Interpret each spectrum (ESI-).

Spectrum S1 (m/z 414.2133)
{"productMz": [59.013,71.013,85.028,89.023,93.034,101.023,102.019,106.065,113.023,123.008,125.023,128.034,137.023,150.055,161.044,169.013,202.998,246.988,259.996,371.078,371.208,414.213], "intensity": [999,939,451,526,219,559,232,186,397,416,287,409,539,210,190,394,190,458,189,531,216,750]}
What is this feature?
Ion formula probably C20H32NO8-. Collision energy 27.5.

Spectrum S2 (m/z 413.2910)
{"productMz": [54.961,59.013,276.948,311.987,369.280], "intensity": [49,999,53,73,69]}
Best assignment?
Ion C23H41O6-, likely [M-H]- of C23H42O6; structure open. Collision energy 27.5.

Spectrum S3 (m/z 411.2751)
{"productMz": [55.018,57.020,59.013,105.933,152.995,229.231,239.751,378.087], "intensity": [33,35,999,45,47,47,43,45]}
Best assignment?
Ion C23H39O6-, likely [M-H]- of C23H40O6; structure open. Collision energy 27.5.

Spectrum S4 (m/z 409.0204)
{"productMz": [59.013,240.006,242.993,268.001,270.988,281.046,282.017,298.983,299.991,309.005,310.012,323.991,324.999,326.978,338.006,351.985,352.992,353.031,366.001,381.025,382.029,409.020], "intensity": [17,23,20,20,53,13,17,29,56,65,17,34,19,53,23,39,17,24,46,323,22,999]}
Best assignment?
Ion formula probably C20H9O10-. Estimated probability 0.83. Collision energy 27.5.

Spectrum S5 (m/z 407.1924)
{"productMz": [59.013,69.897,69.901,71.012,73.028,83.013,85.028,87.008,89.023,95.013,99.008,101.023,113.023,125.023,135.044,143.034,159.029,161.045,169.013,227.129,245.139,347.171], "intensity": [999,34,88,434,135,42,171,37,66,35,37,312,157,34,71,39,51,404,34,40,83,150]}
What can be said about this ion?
Ion formula probably C18H31O10-. This spectrum alone may not be enough to confirm it. Collision energy 27.5.

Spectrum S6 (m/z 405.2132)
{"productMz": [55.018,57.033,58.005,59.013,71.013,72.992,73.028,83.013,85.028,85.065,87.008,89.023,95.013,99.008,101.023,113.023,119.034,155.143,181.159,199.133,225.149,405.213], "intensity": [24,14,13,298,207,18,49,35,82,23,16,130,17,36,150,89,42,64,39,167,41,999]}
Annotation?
Candidate ion formulas, none certain: C20H29N4O5- (score 0.37, explains 97%). Collision energy 27.5.

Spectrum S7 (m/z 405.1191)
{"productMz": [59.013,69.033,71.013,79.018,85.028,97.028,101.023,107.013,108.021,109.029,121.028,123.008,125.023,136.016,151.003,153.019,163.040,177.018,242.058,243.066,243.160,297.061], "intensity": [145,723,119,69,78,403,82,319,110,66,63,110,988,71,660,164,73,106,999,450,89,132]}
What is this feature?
Precursor loses C6H10O5 to 243.066. Small ions: 108.021 C4H2N3O-. Collision energy 27.5.

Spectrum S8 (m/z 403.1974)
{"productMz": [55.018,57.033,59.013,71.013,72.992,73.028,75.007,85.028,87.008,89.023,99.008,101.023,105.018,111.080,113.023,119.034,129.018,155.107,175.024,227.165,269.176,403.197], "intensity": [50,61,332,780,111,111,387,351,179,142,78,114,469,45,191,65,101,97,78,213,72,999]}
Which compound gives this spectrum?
Ion C19H31O9-, likely [M-H]- of C19H32O9; structure open. Collision energy 27.5.

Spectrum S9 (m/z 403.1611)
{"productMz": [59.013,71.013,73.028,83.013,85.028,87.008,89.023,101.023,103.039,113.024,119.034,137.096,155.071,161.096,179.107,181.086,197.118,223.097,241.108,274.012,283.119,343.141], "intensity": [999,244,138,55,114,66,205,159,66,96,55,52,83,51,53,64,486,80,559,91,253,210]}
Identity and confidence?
Precursor loses C2H4O2 to 343.141, C6H10O5 to 241.108. Collision energy 27.5.

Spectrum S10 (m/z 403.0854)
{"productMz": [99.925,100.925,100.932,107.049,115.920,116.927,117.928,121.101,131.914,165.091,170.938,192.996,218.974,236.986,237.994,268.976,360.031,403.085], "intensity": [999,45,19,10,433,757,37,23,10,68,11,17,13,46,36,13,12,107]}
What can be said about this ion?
Reads as inorganic or metal-containing ion. Estimated probability 0.65. Collision energy 27.5.

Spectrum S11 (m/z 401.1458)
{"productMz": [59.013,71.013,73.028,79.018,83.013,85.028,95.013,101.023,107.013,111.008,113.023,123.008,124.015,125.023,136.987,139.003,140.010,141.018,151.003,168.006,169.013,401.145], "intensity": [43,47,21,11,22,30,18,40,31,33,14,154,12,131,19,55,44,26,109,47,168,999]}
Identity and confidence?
Candidate ion formulas, none certain: C20H22FN4O2S- (score 0.90, explains 100%). The first would be C20H23FN4O2S as [M-H]-. If C20H22FN4O2S-: fragments: 169.013 C8H6FOS-, 151.003 C8H4FS-, 141.018 C7H6FS-, 139.003 C7H4FS-, 124.015 C4H2N3O2-. Collision energy 27.5.

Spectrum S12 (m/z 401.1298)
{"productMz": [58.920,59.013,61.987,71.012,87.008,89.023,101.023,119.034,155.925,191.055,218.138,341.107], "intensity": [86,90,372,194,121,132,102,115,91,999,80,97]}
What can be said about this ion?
Ion formula C14H25O13-; adduct and structure open. Collision energy 27.5.

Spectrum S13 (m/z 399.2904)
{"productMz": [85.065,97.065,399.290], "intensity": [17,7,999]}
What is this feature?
Ion formula probably C26H39O3-. Collision energy 27.5.

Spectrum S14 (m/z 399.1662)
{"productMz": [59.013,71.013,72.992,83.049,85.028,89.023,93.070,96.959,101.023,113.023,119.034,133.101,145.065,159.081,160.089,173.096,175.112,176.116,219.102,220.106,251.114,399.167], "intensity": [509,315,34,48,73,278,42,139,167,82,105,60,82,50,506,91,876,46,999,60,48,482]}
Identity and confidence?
Precursor loses C6H12O6 to 219.102. Small ions: 160.089 C9H10N3-. Collision energy 27.5.

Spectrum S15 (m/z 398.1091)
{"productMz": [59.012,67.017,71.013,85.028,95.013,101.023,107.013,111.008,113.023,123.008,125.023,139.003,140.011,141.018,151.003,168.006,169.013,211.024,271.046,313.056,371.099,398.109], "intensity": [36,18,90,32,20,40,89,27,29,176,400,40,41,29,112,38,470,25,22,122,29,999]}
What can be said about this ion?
Ion C17H20NO10-, likely [M-H]- of C17H21NO10; structure open. Collision energy 27.5.

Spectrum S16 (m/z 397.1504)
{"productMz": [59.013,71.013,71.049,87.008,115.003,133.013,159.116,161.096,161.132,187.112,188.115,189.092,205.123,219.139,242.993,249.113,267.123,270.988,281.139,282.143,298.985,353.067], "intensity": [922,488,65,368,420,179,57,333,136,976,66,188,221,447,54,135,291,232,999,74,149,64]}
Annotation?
Ion formula probably C19H25O9-. Estimated probability 0.85. Collision energy 27.5.
Peak formulas, by exact mass: m/z 133.013 C4H5O5-; m/z 187.112 C13H15O-; m/z 189.092 C12H13O2-; m/z 205.123 C13H17O2- (C6H8O7 lost); m/z 219.139 C14H19O2- (C5H6O7 lost); m/z 249.113 C14H17O4- (C5H8O5 lost); m/z 267.123 C14H19O5- (C5H6O4 lost); m/z 281.139 C15H21O5- (C4H4O4 lost)

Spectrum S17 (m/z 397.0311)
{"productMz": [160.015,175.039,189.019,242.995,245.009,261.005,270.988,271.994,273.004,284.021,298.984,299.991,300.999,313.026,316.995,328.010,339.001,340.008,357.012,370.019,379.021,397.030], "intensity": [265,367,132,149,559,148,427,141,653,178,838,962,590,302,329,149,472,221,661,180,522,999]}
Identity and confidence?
Precursor loses H2O to 379.021. Collision energy 27.5.

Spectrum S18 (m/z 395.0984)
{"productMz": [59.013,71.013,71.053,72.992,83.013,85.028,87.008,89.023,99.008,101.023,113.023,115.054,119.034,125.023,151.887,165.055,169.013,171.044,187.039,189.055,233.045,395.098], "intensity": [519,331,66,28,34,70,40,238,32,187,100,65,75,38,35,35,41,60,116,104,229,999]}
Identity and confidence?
Ion C18H19O10-, likely [M-H]- of C18H20O10; structure open. Collision energy 27.5.

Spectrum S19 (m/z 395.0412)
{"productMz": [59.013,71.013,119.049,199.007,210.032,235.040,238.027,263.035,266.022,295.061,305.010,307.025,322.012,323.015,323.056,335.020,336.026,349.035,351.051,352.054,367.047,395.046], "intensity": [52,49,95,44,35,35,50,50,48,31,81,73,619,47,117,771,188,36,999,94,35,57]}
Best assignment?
Precursor loses CO2 to 351.051, C2H4O2 to 335.020. Collision energy 27.5.

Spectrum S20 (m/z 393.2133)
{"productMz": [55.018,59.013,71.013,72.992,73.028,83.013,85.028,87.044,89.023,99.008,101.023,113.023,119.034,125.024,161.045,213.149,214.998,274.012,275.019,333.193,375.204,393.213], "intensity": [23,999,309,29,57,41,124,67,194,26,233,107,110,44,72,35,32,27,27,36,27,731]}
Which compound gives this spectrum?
Candidate ion formulas, none certain: C19H29N4O5- (score 0.13, explains 84%). Collision energy 27.5.

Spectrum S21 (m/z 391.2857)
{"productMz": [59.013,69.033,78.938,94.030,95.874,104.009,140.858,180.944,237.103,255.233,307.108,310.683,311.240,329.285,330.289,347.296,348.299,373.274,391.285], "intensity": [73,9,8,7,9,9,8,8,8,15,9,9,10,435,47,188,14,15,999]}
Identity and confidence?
Precursor loses CO2 to 347.296. Candidate ion formulas, none certain: C24H39O4- (score 0.94, explains 45%). The first would be C24H40O4 as [M-H]-. If C24H39O4-: assigned ions: 347.296 C23H39O2-, 329.285 C23H37O-. Collision energy 27.5.

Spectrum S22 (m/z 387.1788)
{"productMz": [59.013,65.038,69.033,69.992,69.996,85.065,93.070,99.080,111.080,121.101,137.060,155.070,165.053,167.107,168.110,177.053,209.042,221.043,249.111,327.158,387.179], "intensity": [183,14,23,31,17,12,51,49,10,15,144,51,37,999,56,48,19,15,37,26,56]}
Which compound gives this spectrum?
Not annotated. Collision energy 27.5.

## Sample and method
Study organism: Triadica sebifera
Acquired on: Q Exactive
Title: Reference metabolome of Triadica sebifera, several tissues, redundant spectra removed
